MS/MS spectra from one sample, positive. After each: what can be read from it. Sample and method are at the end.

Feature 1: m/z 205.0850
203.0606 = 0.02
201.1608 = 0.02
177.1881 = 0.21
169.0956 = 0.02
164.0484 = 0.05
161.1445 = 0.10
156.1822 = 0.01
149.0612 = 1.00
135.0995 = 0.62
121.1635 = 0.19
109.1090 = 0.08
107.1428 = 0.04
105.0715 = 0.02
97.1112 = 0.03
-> Ion formula probably C12H13O3+. A better scan would help confirm this. Retention time: 797 s.

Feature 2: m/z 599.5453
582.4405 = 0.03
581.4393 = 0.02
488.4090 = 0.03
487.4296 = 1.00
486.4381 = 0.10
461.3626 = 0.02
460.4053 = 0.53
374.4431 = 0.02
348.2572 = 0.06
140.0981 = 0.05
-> Ion formula C35H67N8+; adduct and structure open. A better scan would help confirm this. Much of the strong signal is not assigned to this ion. Retention time: 802 s.

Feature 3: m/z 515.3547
403.2315 = 0.05 = C20H35O8+
359.2056 = 0.02
321.2410 = 0.03
315.1790 = 0.08 = C16H27O6+
277.2153 = 0.96 = C18H29O2+
275.2361 = 0.02
271.1517 = 0.02
259.2049 = 0.04 = C18H27O+
235.1309 = 0.01
233.1892 = 0.83 = C16H25O+
231.1734 = 0.02
221.1372 = 0.02
211.1326 = 0.01
209.1165 = 0.19 = C12H17O3+
207.1378 = 0.01
193.1217 = 0.02
191.1060 = 0.04 = C12H15O2+
177.1116 = 0.18
167.1059 = 0.02
165.0905 = 0.62 = C10H13O2+
163.1115 = 0.04
163.0743 = 0.01
149.0956 = 0.08 = C10H13O+
147.0800 = 0.25 = C10H11O+
135.0801 = 0.02
133.0854 = 1.00
131.0696 = 0.03
123.0800 = 0.02
121.0643 = 0.64 = C8H9O+
119.0485 = 0.02
93.0693 = 0.02
-> Tentatively CC(C)(C)CC(C)(C)c1ccc(OCCOCCOCCOCCOCCOCCOCCO)cc1 (C28H50O8, [M+H]+). Class: Benzene and substituted derivatives. Retention time: 827 s.
Possible structures for C28H50O8 [M+H]+ (probability): CC(C)(C)CC(C)(C)c1ccc(OCCOCCOCCOCCOCCOCCOCCO)cc1, p=67%; CCCCCCCCc1ccc(OCCOCCOCCOCCOCCOCCOCCO)cc1, p=3%; something else, p=30%

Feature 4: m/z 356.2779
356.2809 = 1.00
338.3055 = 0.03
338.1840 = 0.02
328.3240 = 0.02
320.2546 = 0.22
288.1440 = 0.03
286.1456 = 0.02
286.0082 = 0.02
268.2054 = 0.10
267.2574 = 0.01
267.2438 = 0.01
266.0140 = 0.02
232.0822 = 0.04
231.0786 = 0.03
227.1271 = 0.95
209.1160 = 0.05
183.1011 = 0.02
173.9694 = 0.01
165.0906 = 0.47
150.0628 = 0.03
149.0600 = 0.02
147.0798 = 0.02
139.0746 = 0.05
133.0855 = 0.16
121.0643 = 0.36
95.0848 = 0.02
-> Ranked ion formulas (unconfirmed): C20H38NO4+, score 0.76. If C20H38NO4+: fragments: 268.2054 C19H26N+, 227.1271 C12H19O4+, 165.0906 C10H13O2+, 139.0746 C8H11O2+, 121.0643 C8H9O+. Retention time: 829 s.

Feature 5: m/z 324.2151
307.2621 = 0.56
306.2776 = 0.10
296.2935 = 0.47
295.1663 = 0.11
289.2502 = 0.17
282.2769 = 0.14
279.2667 = 0.15
268.1688 = 1.00
226.2167 = 0.09 = C14H28NO+ loss of C4H2O3
212.1064 = 0.55
195.1736 = 0.10 = C13H23O+
181.1575 = 0.09 = C12H21O+
167.1434 = 0.14 = C11H19O+
163.1481 = 0.17 = C12H19+
163.1114 = 0.09 = C11H15O+
153.1267 = 0.17 = C10H17O+
151.1471 = 0.12 = C11H19+
149.1318 = 0.23 = C11H17+
149.0951 = 0.16 = C10H13O+
147.1159 = 0.16 = C11H15+
141.1278 = 0.16 = C9H17O+
137.1317 = 0.14 = C10H17+
137.0962 = 0.13 = C9H13O+
135.1164 = 0.32 = C10H15+
135.0800 = 0.12 = C9H11O+
133.1012 = 0.11 = C10H13+
124.1197 = 0.20
123.1165 = 0.66 = C9H15+
121.1007 = 0.35 = C9H13+
111.1164 = 0.17 = C8H15+
110.1042 = 0.12
109.1007 = 0.76 = C8H13+
97.1007 = 0.22 = C7H13+
97.0640 = 0.10 = C6H9O+
95.0850 = 0.67 = C7H11+
93.0691 = 0.11 = C7H9+
-> Ion formula probably C18H30NO4+. Retention time: 837 s.

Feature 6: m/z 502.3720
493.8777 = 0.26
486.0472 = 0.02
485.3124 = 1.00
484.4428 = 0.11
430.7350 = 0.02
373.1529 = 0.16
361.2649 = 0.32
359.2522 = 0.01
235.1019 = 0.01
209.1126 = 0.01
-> Ion formula C27H52NO7+; adduct and structure open. A better scan would help confirm this. Much of the strong signal is not assigned to this ion. Retention time: 839 s.

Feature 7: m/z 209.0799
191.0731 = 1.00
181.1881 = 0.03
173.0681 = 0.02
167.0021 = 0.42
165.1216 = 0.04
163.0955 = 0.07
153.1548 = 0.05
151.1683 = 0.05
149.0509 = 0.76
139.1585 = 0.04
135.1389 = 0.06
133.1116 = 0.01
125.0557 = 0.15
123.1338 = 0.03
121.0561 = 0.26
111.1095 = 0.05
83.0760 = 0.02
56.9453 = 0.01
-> Ion formula probably C11H13O4+. A better scan would help confirm this. Much of the strong signal is not assigned to this ion. Retention time: 842 s.

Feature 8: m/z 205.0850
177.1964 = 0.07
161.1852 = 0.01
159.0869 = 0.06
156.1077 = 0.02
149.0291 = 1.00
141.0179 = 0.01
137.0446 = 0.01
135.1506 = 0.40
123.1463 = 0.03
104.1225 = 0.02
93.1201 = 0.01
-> Ion formula probably C12H13O3+. A better scan would help confirm this. Much of the strong signal is not assigned to this ion. Retention time: 855 s.

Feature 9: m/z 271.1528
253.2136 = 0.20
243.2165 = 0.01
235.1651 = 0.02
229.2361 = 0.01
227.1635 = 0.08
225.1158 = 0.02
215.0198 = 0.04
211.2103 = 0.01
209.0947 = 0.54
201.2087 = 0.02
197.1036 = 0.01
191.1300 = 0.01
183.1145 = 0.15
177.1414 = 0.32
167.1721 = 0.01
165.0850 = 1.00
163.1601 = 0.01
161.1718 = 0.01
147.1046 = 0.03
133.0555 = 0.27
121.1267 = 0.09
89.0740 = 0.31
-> Ion formula C14H23O5+; adduct and structure open. A better scan would help confirm this. Much of the strong signal is not assigned to this ion. Retention time: 877 s.

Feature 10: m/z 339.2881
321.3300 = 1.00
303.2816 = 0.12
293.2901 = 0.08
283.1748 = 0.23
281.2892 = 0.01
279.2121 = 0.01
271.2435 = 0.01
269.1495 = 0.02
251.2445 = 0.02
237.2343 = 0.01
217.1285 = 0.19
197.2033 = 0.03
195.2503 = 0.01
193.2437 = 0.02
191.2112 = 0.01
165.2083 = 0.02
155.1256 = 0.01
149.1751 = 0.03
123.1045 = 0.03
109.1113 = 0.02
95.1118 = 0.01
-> Ion formula C21H39O3+; adduct and structure open. A better scan would help confirm this. Much of the strong signal is not assigned to this ion. Retention time: 878 s.

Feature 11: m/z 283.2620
283.2621 = 1.00 = C18H35O2+ (precursor)
265.2523 = 0.11 = C18H33O+ loss of H2O
265.2157 = 0.09
265.1571 = 0.05
247.2415 = 0.15 = C18H31+ loss of 2 H2O
227.0828 = 0.27
205.1947 = 0.09 = C15H25+ loss of C3H10O2
191.1791 = 0.08
179.1792 = 0.04 = C13H23+
177.1632 = 0.12
171.0242 = 0.06
165.1631 = 0.11 = C12H21+
163.1475 = 0.17
161.0956 = 0.10
153.0899 = 0.04
151.1477 = 0.15 = C11H19+
149.1320 = 0.14 = C11H17+
149.0585 = 0.05
141.1271 = 0.07 = C9H17O+
139.1114 = 0.08 = C9H15O+
137.1320 = 0.25 = C10H17+
135.1166 = 0.14 = C10H15+
127.1112 = 0.04 = C8H15O+
125.1320 = 0.05 = C9H17+
125.0952 = 0.04 = C8H13O+
123.1164 = 0.39 = C9H15+
121.1006 = 0.17 = C9H13+
119.0854 = 0.06 = C9H11+
113.0956 = 0.05 = C7H13O+
111.1164 = 0.15 = C8H15+
109.1007 = 0.32 = C8H13+
107.0851 = 0.07 = C8H11+
99.0799 = 0.08 = C6H11O+
97.1007 = 0.14 = C7H13+
95.0849 = 0.26 = C7H11+
91.0534 = 0.07 = C7H7+
-> Likely formula C18H34O2 ([M+H]+, ion C18H35O2+). Retention time: 879 s.

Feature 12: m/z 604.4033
604.4013 = 0.16 = C31H58NO10+ (precursor)
559.3825 = 0.05 = C30H55O9+ loss of CH3NO
492.3995 = 0.19
465.3910 = 0.05 = C29H53O4+
447.2572 = 0.17 = C22H39O9+
353.2655 = 0.06
321.2419 = 0.08 = C20H33O3+
305.2456 = 0.17 = C20H33O2+
277.2151 = 1.00 = C18H29O2+
261.2186 = 0.09
259.2054 = 0.07 = C18H27O+
247.2032 = 0.05
235.1320 = 0.04
233.1891 = 0.50 = C16H25O+
221.1361 = 0.04
211.1323 = 0.04 = C12H19O3+
209.1165 = 0.18 = C12H17O3+
205.1062 = 0.18 = C9H17O5+
193.1211 = 0.05 = C12H17O2+
191.1057 = 0.09 = C12H15O2+
177.1116 = 0.24 = C8H17O4+
175.0940 = 0.04
167.1044 = 0.03
165.0904 = 0.50 = C10H13O2+
161.0803 = 0.05 = C7H13O4+
149.0951 = 0.07 = C10H13O+
147.0798 = 0.17 = C10H11O+
140.1430 = 0.18
133.0853 = 0.69 = C6H13O3+
131.0696 = 0.07 = C6H11O3+
123.0797 = 0.03
121.0642 = 0.34 = C8H9O+
117.0544 = 0.07 = C5H9O3+
109.1006 = 0.04
103.0383 = 0.17 = C4H7O3+
95.0847 = 0.05 = C7H11+
-> Likely formula C31H54O10 ([M+NH4]+, ion C31H58NO10+). Retention time: 882 s.
Possible structures for C31H54O10 [M+NH4]+ (probability): CCCCCCCCc1ccc(OCCOCCOCCOCCOCCOCCOCCOCCC(=O)O)cc1, p=7%; CC(C)(C)CC(C)(C)c1ccc(OCCOCCOCCOCCOCCOCCOCCOCCC(=O)O)cc1 (in silico), p=3%; something else, p=90%

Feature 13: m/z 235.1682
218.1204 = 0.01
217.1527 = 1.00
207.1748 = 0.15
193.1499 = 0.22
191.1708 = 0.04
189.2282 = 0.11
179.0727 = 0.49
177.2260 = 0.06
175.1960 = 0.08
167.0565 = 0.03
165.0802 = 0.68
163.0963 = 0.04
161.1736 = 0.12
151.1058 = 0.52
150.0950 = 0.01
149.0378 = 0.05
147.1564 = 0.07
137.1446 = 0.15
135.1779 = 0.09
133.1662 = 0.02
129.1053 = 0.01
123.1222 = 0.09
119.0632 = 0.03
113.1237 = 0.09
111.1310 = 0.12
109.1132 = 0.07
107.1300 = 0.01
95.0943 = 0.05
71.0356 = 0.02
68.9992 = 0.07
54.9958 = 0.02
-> Ion formula C15H23O2+; adduct and structure open. A better scan would help confirm this. Much of the strong signal is not assigned to this ion. Retention time: 885 s.

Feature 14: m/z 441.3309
377.1841 = 0.06
367.2784 = 0.11
340.1591 = 0.08
334.7269 = 0.14
315.1790 = 0.18
309.2380 = 0.13 = C14H33N2O5+
291.2313 = 0.36 = C19H31O2+
255.1190 = 0.15
248.7291 = 0.06
247.2044 = 0.38 = C17H27O+
220.1618 = 0.08
216.1224 = 0.18 = C10H18NO4+
209.1163 = 0.19 = C12H17O3+
195.1017 = 0.08 = C11H15O3+
189.1288 = 0.06
185.1319 = 0.06 = C14H17+
181.0821 = 0.14 = C5H13N2O5+
165.0904 = 0.65 = C10H13O2+
156.0688 = 0.08
149.0581 = 0.11
147.0805 = 0.14 = C10H11O+
145.0448 = 0.06
143.0826 = 0.06
133.0855 = 0.68
123.1164 = 0.16 = C9H15+
123.0404 = 0.10 = C2H7N2O4+
121.0643 = 1.00 = C8H9O+
102.0902 = 0.12 = C5H12NO+
93.0689 = 0.10 = C7H9+
91.9069 = 0.05
-> Ion formula probably C24H45N2O5+. This ion alone may not settle the call. Retention time: 885 s.

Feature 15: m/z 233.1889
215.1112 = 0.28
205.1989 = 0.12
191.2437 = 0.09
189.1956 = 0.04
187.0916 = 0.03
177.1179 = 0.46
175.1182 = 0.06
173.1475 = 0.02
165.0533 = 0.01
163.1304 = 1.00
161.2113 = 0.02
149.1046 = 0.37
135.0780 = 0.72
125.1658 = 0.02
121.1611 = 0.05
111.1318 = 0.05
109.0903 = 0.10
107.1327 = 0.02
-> Ion formula C16H25O+; adduct and structure open. A better scan would help confirm this. Much of the strong signal is not assigned to this ion. Retention time: 889 s.

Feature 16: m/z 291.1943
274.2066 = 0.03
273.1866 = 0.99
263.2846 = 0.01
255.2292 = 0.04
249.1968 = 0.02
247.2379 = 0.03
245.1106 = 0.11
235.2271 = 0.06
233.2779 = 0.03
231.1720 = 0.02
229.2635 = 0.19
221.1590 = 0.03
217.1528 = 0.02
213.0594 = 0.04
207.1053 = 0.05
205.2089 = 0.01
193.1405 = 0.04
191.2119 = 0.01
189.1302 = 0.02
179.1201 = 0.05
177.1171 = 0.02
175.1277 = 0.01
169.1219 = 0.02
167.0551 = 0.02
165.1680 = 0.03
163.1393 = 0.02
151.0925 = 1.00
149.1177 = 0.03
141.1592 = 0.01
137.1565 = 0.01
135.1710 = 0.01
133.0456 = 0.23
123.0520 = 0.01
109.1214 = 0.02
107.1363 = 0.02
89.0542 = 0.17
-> Ion formula probably C18H27O3+. Much of the strong signal is not assigned to this ion. Retention time: 897 s.

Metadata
Source: Homo sapiens
MS platform: LTQ Orbitrap Velos
Study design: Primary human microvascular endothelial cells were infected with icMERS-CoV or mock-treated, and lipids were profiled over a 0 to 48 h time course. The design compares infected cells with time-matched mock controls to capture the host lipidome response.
Treatment: icMERS-CoV infection
Material: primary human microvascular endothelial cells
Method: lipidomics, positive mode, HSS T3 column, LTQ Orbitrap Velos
Extract: MPLEx chloroform phase (lipids)
Time: 12 h
Project: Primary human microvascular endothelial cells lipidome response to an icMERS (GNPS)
Keywords: omics, lipidomics, MERS-CoV
